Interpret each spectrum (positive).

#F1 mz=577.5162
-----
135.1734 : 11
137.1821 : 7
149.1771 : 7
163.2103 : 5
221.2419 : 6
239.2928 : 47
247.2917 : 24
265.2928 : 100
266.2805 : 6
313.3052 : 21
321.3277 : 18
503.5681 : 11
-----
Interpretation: Composition C37H69O4+; not identified further. A better scan would help confirm this. Elutes at 1691 s.

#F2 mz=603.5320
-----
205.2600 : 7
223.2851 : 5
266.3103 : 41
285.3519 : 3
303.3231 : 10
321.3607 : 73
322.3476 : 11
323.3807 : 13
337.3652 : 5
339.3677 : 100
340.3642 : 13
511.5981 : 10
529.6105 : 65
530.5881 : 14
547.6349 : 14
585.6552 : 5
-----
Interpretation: Best ion formula, uncertain: C39H71O4+. A better scan would help confirm this. Elutes at 1691 s.

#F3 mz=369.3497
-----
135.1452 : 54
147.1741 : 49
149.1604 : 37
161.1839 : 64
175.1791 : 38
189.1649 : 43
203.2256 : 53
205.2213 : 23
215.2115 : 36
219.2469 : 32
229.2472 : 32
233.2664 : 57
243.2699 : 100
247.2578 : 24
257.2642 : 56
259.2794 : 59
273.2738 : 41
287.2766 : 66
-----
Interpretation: Composition C27H45+; not identified further. A better scan would help confirm this. Some main peaks are unassigned, so the spectrum may be mixed. Elutes at 1693 s.

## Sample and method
MS platform: LTQ Velos ETD
Study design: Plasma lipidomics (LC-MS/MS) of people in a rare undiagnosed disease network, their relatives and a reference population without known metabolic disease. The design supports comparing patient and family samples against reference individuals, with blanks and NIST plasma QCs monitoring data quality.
Run type: pooled QC
Method: LC-MS/MS lipidomics positive mode
Dataset: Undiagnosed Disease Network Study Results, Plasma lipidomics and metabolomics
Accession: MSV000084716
